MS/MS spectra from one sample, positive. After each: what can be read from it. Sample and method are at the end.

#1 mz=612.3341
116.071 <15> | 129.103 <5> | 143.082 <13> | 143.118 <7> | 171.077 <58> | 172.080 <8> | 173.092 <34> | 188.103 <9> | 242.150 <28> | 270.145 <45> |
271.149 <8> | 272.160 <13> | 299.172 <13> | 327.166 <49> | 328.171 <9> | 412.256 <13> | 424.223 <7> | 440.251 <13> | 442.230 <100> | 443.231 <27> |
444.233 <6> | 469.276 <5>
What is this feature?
Fragment formulas: 442.230 C19H32N5O7+, 272.160 C12H22N3O4+, 242.150 C11H20N3O3+, 173.092 C7H13N2O3+, 171.077 C7H11N2O3+, 116.071 C5H10NO2+. Ion formula probably C27H46N7O9+. It comes off at 186 s.

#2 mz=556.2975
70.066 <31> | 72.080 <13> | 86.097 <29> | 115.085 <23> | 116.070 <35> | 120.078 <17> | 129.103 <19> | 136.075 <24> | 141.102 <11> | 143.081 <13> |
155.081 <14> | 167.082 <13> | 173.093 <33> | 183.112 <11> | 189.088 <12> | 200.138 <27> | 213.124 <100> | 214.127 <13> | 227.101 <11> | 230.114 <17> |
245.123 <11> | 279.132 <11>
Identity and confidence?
Ion C25H42N5O9+, likely [M+H]+ of C25H41N5O9; structure open. A better scan would help confirm this. It comes off at 192 s.
Chance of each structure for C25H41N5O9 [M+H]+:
CC(=O)NC(C(=O)NC(C(=O)NC(C(=O)N1CCCC1C(=O)N1CCCC1C(=O)O)C(C)C)C(C)O)C(C)O (in silico) (0.17)
something else (0.83)

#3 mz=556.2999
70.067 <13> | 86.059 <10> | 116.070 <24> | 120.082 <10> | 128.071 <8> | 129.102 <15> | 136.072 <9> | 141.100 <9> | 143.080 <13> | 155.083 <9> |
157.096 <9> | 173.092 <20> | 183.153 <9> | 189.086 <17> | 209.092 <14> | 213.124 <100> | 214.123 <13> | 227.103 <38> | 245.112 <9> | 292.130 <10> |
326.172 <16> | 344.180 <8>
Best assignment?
Ion C25H42N5O9+, likely [M+H]+ of C25H41N5O9; structure open. A better scan would help confirm this. It comes off at 174 s.
Chance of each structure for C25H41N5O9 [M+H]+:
CC(=O)NC(C(=O)NC(C(=O)NC(C(=O)N1CCCC1C(=O)N1CCCC1C(=O)O)C(C)C)C(C)O)C(C)O (in silico) (0.17)
something else (0.83)

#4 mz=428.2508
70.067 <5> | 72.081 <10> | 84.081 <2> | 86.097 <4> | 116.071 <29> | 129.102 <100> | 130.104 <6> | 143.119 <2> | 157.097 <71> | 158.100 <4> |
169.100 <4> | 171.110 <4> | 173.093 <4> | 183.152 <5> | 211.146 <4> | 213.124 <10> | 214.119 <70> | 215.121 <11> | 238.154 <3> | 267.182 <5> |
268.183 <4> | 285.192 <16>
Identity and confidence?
Main product ions: 157.097 C7H13N2O2+, 129.102 C6H13N2O+. Tentatively CC(C)C(NC(=O)CN)C(=O)NCC(=O)NC(C(=O)N1CCCC1C(=O)O)C(C)C or a related isomer (C19H33N5O6, [M+H]+). Class: Polypeptides. It comes off at 171 s.
Chance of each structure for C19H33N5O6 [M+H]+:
CC(C)C(NC(=O)CN)C(=O)NCC(=O)NC(C(=O)N1CCCC1C(=O)O)C(C)C (0.61)
something else (0.39)

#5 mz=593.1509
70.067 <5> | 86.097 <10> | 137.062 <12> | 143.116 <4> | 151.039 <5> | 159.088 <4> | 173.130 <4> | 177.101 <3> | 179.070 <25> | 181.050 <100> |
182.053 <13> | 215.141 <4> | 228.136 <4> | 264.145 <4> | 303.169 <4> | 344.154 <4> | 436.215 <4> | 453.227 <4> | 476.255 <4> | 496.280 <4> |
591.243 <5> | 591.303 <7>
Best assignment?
Ion formula probably C27H29O15+. A better scan would help confirm this. It comes off at 228 s.

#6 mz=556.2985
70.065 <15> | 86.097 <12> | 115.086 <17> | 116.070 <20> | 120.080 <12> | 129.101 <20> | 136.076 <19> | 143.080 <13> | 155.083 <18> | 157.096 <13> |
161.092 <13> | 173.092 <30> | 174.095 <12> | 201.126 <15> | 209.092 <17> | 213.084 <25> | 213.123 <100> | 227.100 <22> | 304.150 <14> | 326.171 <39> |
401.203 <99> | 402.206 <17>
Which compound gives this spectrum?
Ion C25H42N5O9+, likely [M+H]+ of C25H41N5O9; structure open. A better scan would help confirm this. It comes off at 177 s.
Chance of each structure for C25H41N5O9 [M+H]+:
CC(=O)NC(C(=O)NC(C(=O)NC(C(=O)N1CCCC1C(=O)N1CCCC1C(=O)O)C(C)C)C(C)O)C(C)O (in silico) (0.17)
something else (0.83)

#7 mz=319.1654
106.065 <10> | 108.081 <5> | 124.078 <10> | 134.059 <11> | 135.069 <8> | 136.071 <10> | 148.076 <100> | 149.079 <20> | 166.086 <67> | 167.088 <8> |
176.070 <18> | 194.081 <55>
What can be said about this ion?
Main product ions: 194.081 C10H12NO3+, 166.086 C9H12NO2+, 148.076 C9H10NO+. Ion C17H23N2O4+, likely [M+H]+ of C17H22N2O4; structure open. It comes off at 241 s.

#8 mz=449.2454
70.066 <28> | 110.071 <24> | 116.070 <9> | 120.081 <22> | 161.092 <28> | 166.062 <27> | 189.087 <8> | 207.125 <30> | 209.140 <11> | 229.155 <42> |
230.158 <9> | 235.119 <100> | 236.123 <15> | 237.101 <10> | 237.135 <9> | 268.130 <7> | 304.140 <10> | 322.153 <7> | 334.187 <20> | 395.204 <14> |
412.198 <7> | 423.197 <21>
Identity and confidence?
Likely magnesium adduct ion: MgC17H37N4O8+. It comes off at 219 s.

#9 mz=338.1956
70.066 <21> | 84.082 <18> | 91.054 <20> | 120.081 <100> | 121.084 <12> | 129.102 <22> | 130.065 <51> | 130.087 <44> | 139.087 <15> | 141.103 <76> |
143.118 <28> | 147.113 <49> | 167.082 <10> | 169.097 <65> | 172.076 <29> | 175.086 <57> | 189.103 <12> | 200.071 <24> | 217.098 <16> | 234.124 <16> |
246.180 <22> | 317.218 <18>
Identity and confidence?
Fragments with one fitting formula: 141.103 C7H13N2O+, 130.065 C9H8N+, 120.081 C8H10N+. Possible markers: 130.065 (indole methylene), 120.081 (phenylalanine immonium). It comes off at 173 s.

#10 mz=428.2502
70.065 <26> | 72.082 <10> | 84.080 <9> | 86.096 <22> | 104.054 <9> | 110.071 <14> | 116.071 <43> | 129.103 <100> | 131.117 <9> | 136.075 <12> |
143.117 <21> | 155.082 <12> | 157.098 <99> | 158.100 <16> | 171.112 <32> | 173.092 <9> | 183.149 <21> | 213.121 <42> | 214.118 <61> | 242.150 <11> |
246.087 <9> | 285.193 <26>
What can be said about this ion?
Main product ions: 214.118 C9H16N3O3+, 157.098 C7H13N2O2+, 129.103 C6H13N2O+, 116.071 C5H10NO2+. Tentatively CC(C)C(NC(=O)CN)C(=O)NCC(=O)NC(C(=O)N1CCCC1C(=O)O)C(C)C or a related isomer (C19H33N5O6, [M+H]+). Class: Polypeptides. It comes off at 173 s.
Chance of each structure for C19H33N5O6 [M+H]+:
CC(C)C(NC(=O)CN)C(=O)NCC(=O)NC(C(=O)N1CCCC1C(=O)O)C(C)C (0.54)
something else (0.46)

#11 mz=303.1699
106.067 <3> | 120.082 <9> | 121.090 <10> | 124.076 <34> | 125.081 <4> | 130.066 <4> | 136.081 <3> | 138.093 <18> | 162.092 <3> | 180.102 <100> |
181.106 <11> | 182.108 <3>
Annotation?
Ion formula probably C17H23N2O3+. Possibly formed in the source. It comes off at 215 s.

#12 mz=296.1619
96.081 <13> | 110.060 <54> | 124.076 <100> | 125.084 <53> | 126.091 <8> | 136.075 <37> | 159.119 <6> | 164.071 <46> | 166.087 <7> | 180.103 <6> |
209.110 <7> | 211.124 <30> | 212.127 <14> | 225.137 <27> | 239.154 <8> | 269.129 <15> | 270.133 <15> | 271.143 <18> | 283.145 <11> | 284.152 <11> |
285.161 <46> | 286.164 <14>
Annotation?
Formula candidates: C12H27NO5P+ 0.33. Fragments with one fitting formula: 124.076 C7H10NO+, 110.060 C6H8NO+, 96.081 C6H10N+. It comes off at 250 s.

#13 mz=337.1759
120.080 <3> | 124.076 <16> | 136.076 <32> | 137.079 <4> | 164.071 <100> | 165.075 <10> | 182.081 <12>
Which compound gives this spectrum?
Fragment formulas: 182.081 C9H12NO3+, 164.071 C9H10NO2+, 136.076 C8H10NO+, 124.076 C7H10NO+. Ion formula probably C17H25N2O5+. It comes off at 225 s.

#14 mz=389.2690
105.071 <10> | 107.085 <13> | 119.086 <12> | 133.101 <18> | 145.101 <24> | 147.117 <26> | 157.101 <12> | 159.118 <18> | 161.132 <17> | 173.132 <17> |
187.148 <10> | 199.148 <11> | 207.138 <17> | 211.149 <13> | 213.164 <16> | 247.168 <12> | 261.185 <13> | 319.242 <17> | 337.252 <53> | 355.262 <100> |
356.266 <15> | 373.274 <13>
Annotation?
Main product ions: 147.117 C11H15+, 145.101 C11H13+. The ion is C24H37O4+. It comes off at 260 s.

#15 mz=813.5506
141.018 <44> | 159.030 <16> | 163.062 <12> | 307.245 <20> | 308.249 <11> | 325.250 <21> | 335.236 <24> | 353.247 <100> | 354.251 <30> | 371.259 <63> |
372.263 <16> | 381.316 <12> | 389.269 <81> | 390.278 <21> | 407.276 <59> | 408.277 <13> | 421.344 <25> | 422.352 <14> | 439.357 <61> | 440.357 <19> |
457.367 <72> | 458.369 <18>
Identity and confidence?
Fragments: 389.269 C24H37O4+, 353.247 C24H33O2+. Ion formula probably C48H77O10+. Class: Steroids and steroid derivatives. It comes off at 270 s.

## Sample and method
Organism: Acinonyx jubatus
Acquired on: maXis
Sample metadata: material: feces; method: C18 positive ESI maXis; treatment: original diet (Special Beef); health: healthy
Dataset: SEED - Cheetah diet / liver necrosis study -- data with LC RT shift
